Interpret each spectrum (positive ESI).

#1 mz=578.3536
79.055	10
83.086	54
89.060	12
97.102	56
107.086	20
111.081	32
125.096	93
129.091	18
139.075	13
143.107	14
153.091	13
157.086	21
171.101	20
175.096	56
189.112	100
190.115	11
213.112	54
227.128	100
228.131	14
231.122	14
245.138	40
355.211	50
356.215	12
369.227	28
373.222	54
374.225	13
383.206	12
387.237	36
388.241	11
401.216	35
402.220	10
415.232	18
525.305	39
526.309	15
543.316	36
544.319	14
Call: Tentative composition C28H52NO11+. It comes off at 279 s.
Fragment ions: 79.055 C6H7+; 83.086 C6H11+; 89.060 C4H9O2+; 97.102 C7H13+; 107.086 C8H11+; 111.081 C7H11O+; 125.096 C8H13O+; 129.091 C7H13O2+; 139.075 C8H11O2+; 143.107 C8H15O2+; 153.091 C9H13O2+; 157.086 C8H13O3+; 171.101 C9H15O3+; 175.096 C8H15O4+; 189.112 C9H17O4+; 213.112 C11H17O4+; 227.128 C12H19O4+; 231.122 C11H19O5+; 245.138 C12H21O5+; 355.211 C19H31O6+; 369.227 C20H33O6+; 373.222 C19H33O7+; 387.237 C20H35O7+; 401.216 C20H33O8+; 415.232 C21H35O8+; 525.305 C28H45O9+ (loss of 2 H2O + NH3); 543.316 C28H47O10+ (loss of H2O + NH3)

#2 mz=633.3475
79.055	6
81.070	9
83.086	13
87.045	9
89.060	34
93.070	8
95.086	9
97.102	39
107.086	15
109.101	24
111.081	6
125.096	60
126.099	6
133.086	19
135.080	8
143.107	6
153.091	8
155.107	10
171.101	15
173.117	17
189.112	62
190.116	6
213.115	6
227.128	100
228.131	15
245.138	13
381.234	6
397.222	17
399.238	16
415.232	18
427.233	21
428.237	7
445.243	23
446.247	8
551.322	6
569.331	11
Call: Tentative composition C31H53O13+. This ion alone may not settle the call. (p = 0.65). It comes off at 282 s.
Fragment ions: 79.055 C6H7+; 81.070 C6H9+; 83.086 C6H11+; 87.045 C4H7O2+; 89.060 C4H9O2+; 93.070 C7H9+; 95.086 C7H11+; 97.102 C7H13+; 107.086 C8H11+; 109.101 C8H13+; 111.081 C7H11O+; 125.096 C8H13O+; 143.107 C8H15O2+; 153.091 C9H13O2+; 155.107 C9H15O2+; 171.101 C9H15O3+; 173.117 C9H17O3+; 189.112 C9H17O4+; 227.128 C12H19O4+; 245.138 C12H21O5+; 397.222 C21H33O7+; 399.238 C21H35O7+; 415.232 C21H35O8+; 427.233 C22H35O8+; 445.243 C22H37O9+; 551.322 C30H47O9+ (loss of CH6O4); 569.331 C30H49O10+ (loss of CH2O2 + H2O)

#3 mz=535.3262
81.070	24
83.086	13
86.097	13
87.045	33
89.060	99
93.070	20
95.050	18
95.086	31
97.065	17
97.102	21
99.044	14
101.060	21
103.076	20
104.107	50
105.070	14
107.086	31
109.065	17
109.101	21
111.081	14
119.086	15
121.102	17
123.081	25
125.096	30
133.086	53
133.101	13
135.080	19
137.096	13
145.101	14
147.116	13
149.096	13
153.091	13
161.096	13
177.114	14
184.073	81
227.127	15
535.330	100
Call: Small ions: 149.096 C10H13O+, 145.101 C11H13+, 125.096 C8H13O+, 123.081 C8H11O+, 121.102 C9H13+, 119.086 C9H11+, 111.081 C7H11O+, 109.101 C8H13+, 109.065 C7H9O+, 107.086 C8H11+, 105.070 C8H9+, 104.107 C5H14NO+, 103.076 C5H11O2+, 101.060 C5H9O2+, 99.044 C5H7O2+, 97.102 C7H13+, 97.065 C6H9O+, 95.086 C7H11+, 95.050 C6H7O+, 93.070 C7H9+, 89.060 C4H9O2+, 87.045 C4H7O2+, 86.097 C5H12N+, 83.086 C6H11+, 81.070 C6H9+. It comes off at 282 s.

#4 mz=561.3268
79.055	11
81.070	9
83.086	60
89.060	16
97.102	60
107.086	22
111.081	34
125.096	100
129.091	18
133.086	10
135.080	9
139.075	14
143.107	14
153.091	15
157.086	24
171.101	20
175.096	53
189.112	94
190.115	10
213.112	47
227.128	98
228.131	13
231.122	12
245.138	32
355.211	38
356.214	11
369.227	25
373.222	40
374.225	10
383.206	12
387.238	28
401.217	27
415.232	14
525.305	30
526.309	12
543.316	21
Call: Tentative composition C28H49O11+. It comes off at 280 s.
Fragment ions: 79.055 C6H7+; 81.070 C6H9+; 83.086 C6H11+; 89.060 C4H9O2+; 97.102 C7H13+; 107.086 C8H11+; 111.081 C7H11O+; 125.096 C8H13O+; 129.091 C7H13O2+; 139.075 C8H11O2+; 143.107 C8H15O2+; 153.091 C9H13O2+; 157.086 C8H13O3+; 171.101 C9H15O3+; 175.096 C8H15O4+; 189.112 C9H17O4+; 213.112 C11H17O4+; 227.128 C12H19O4+; 231.122 C11H19O5+; 245.138 C12H21O5+; 355.211 C19H31O6+; 369.227 C20H33O6+; 373.222 C19H33O7+; 383.206 C20H31O7+; 387.238 C20H35O7+; 401.217 C20H33O8+; 415.232 C21H35O8+; 525.305 C28H45O9+ (loss of 2 H2O); 543.316 C28H47O10+ (loss of H2O)

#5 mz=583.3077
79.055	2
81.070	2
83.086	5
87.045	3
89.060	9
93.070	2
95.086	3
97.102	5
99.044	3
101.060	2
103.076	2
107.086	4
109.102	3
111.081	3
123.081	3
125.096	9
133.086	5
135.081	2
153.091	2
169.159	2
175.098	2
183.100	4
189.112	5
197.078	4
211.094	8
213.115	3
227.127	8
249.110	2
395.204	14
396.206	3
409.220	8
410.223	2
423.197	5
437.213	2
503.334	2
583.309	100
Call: Tentative composition C28H48NaO11+. (p = 0.57). It comes off at 280 s.
Fragment ions: 79.055 C6H7+; 81.070 C6H9+; 83.086 C6H11+; 87.045 C4H7O2+; 89.060 C4H9O2+; 93.070 C7H9+; 95.086 C7H11+; 97.102 C7H13+; 99.044 C5H7O2+; 101.060 C5H9O2+; 103.076 C5H11O2+; 107.086 C8H11+; 109.102 C8H13+; 111.081 C7H11O+; 123.081 C8H11O+; 125.096 C8H13O+; 153.091 C9H13O2+; 169.159 C11H21O+; 183.100 C8H16NaO3+; 189.112 C9H17O4+; 197.078 C8H14NaO4+; 211.094 C9H16NaO4+; 227.127 C12H19O4+; 249.110 C12H18NaO4+; 395.204 C19H32NaO7+; 409.220 C20H34NaO7+; 583.309 C28H48NaO11+ precursor

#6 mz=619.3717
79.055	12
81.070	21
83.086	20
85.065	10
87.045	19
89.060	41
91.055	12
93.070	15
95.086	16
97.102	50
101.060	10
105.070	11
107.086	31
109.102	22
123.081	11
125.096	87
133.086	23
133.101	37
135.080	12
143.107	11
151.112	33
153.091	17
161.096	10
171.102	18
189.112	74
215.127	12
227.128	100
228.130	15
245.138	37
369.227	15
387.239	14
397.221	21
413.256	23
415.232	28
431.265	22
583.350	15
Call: Tentative composition C31H55O12+. This ion alone may not settle the call. (p = 0.55). It comes off at 279 s.
Fragment ions: 79.055 C6H7+; 81.070 C6H9+; 83.086 C6H11+; 85.065 C5H9O+; 87.045 C4H7O2+; 89.060 C4H9O2+; 91.055 C7H7+; 93.070 C7H9+; 95.086 C7H11+; 97.102 C7H13+; 101.060 C5H9O2+; 105.070 C8H9+; 107.086 C8H11+; 109.102 C8H13+; 123.081 C8H11O+; 125.096 C8H13O+; 143.107 C8H15O2+; 151.112 C10H15O+; 153.091 C9H13O2+; 161.096 C11H13O+; 171.102 C9H15O3+; 189.112 C9H17O4+; 215.127 C11H19O4+; 227.128 C12H19O4+; 245.138 C12H21O5+; 369.227 C20H33O6+; 387.239 C20H35O7+; 415.232 C21H35O8+; 431.265 C22H39O8+; 583.350 C31H51O10+ (loss of 2 H2O)

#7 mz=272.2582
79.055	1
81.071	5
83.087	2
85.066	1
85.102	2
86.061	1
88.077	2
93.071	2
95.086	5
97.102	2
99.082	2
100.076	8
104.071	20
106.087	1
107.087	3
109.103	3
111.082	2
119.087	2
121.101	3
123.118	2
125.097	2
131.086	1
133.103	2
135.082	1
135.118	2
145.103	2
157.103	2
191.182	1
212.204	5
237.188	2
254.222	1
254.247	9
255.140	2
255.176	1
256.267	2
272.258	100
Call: Ion formula C16H34NO2+; adduct and structure open. This scan alone may not settle the call. (p = 0.98). It comes off at 279 s.
Fragment ions: 81.071 C6H9+; 95.086 C7H11+; 97.102 C7H13+; 121.101 C9H13+; 254.247 C16H32NO+ (loss of H2O); 272.258 C16H34NO2+ precursor

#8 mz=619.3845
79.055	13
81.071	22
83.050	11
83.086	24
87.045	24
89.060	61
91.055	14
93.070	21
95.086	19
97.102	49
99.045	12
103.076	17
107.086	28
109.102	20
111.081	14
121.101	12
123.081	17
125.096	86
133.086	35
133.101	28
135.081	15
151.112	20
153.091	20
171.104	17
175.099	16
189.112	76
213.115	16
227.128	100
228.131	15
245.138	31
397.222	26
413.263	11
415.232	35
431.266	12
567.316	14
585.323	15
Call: Tentative composition C33H56NaO9+. This spectrum alone may not be enough to confirm it. (p = 0.51). It comes off at 281 s.
Fragment ions: 79.055 C6H7+; 81.071 C6H9+; 83.050 C5H7O+; 83.086 C6H11+; 87.045 C4H7O2+; 91.055 C7H7+; 93.070 C7H9+; 95.086 C7H11+; 97.102 C7H13+; 99.045 C5H7O2+; 103.076 C5H11O2+; 107.086 C8H11+; 109.102 C8H13+; 111.081 C7H11O+; 121.101 C9H13+; 123.081 C8H11O+; 125.096 C8H13O+; 151.112 C10H15O+; 153.091 C9H13O2+; 189.112 C9H17O4+; 227.128 C12H19O4+; 245.138 C12H21O5+; 397.222 C21H33O7+; 431.266 C22H39O8+

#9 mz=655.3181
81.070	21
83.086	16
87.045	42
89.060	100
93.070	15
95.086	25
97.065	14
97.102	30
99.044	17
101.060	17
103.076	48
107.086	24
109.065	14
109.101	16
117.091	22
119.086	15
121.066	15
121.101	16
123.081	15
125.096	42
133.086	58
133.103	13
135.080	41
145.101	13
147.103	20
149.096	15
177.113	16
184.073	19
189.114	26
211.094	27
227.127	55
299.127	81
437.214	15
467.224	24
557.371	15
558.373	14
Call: Small ions: 149.096 C10H13O+, 145.101 C11H13+, 125.096 C8H13O+, 123.081 C8H11O+, 121.101 C9H13+, 119.086 C9H11+, 117.091 C6H13O2+, 109.101 C8H13+, 109.065 C7H9O+, 107.086 C8H11+, 103.076 C5H11O2+, 101.060 C5H9O2+, 99.044 C5H7O2+, 97.102 C7H13+, 97.065 C6H9O+, 95.086 C7H11+, 93.070 C7H9+, 89.060 C4H9O2+, 87.045 C4H7O2+, 83.086 C6H11+, 81.070 C6H9+. It comes off at 283 s.

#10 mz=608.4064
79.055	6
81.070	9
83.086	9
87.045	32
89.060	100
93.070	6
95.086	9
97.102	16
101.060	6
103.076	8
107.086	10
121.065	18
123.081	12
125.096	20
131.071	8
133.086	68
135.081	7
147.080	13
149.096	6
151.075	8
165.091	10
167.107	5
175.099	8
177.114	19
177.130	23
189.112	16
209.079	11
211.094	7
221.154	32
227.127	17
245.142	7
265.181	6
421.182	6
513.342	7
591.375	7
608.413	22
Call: Small ions: 149.096 C10H13O+, 131.071 C6H11O3+, 125.096 C8H13O+, 123.081 C8H11O+, 121.065 C8H9O+, 107.086 C8H11+, 103.076 C5H11O2+, 101.060 C5H9O2+, 97.102 C7H13+, 95.086 C7H11+, 93.070 C7H9+, 89.060 C4H9O2+, 87.045 C4H7O2+, 83.086 C6H11+, 81.070 C6H9+, 79.055 C6H7+. It comes off at 280 s.

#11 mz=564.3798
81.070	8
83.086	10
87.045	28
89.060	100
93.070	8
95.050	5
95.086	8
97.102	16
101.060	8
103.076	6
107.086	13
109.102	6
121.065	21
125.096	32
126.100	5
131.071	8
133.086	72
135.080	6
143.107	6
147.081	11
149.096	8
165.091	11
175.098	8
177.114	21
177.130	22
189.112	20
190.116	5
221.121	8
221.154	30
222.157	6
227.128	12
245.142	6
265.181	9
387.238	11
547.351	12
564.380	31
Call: Small ions: 149.096 C10H13O+, 143.107 C8H15O2+, 131.071 C6H11O3+, 125.096 C8H13O+, 121.065 C8H9O+, 109.102 C8H13+, 107.086 C8H11+, 103.076 C5H11O2+, 101.060 C5H9O2+, 97.102 C7H13+, 95.086 C7H11+, 95.050 C6H7O+, 93.070 C7H9+, 89.060 C4H9O2+, 87.045 C4H7O2+, 83.086 C6H11+, 81.070 C6H9+. It comes off at 280 s.

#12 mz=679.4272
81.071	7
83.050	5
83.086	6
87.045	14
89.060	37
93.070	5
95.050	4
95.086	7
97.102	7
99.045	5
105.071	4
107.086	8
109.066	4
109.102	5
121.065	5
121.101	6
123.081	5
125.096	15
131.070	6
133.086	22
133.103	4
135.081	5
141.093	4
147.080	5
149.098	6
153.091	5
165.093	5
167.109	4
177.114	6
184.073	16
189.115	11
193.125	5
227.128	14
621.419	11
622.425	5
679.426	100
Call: Small ions: 131.070 C6H11O3+, 125.096 C8H13O+, 123.081 C8H11O+, 121.101 C9H13+, 121.065 C8H9O+, 109.102 C8H13+, 107.086 C8H11+, 97.102 C7H13+, 95.086 C7H11+, 93.070 C7H9+, 89.060 C4H9O2+, 87.045 C4H7O2+, 83.086 C6H11+, 83.050 C5H7O+, 81.071 C6H9+. Formula candidates: C35H59N4O9+, score 0.10. It comes off at 279 s.

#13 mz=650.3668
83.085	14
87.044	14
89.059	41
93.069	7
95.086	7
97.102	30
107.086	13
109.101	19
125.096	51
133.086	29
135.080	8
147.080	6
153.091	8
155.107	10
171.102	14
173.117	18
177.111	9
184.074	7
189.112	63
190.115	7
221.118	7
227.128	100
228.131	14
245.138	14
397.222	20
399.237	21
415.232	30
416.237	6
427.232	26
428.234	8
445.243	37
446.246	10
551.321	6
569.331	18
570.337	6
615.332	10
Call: Small ions: 173.117 C9H17O3+, 125.096 C8H13O+, 109.101 C8H13+, 107.086 C8H11+, 97.102 C7H13+, 95.086 C7H11+, 89.059 C4H9O2+, 87.044 C4H7O2+, 83.085 C6H11+. It comes off at 283 s.

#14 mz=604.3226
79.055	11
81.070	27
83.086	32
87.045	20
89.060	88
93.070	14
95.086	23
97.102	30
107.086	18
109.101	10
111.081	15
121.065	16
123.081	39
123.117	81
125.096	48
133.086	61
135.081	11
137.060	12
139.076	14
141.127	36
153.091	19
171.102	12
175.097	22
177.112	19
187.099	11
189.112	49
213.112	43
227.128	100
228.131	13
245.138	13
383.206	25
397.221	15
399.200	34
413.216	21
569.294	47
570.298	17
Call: Small ions: 171.102 C9H15O3+, 141.127 C9H17O+, 125.096 C8H13O+, 123.117 C9H15+, 123.081 C8H11O+, 121.065 C8H9O+, 111.081 C7H11O+, 109.101 C8H13+, 107.086 C8H11+, 97.102 C7H13+, 95.086 C7H11+, 93.070 C7H9+, 89.060 C4H9O2+, 87.045 C4H7O2+, 83.086 C6H11+, 81.070 C6H9+, 79.055 C6H7+. Formula candidates: C31H46N3O9+, score 0.19. It comes off at 280 s.

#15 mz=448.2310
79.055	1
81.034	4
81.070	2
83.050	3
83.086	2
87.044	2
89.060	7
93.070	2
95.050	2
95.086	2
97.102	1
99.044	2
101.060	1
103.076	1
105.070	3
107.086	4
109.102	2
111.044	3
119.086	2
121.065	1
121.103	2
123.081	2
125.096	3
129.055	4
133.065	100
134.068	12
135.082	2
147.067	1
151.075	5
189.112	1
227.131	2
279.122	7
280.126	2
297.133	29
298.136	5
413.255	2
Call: Likely formula C24H30O7 ([M+NH4]+, ion C24H34NO7+). Class: Benzene and substituted derivatives. (p = 0.89). It comes off at 278 s.
Fragment ions: 81.034 C5H5O+; 133.065 C9H9O+; 151.075 C9H11O2+; 279.122 C15H19O5+; 297.133 C15H21O6+

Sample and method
Source given for the study: environmental samples
MS platform: Q Exactive
Preparation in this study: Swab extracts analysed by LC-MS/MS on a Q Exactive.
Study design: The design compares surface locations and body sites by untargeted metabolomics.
Sample metadata: material: car surface swab; area: back
Project: MS Human habitat Group 3
Tags: Human Habitats, Environmental Chemistry, GNPS, MS 2016
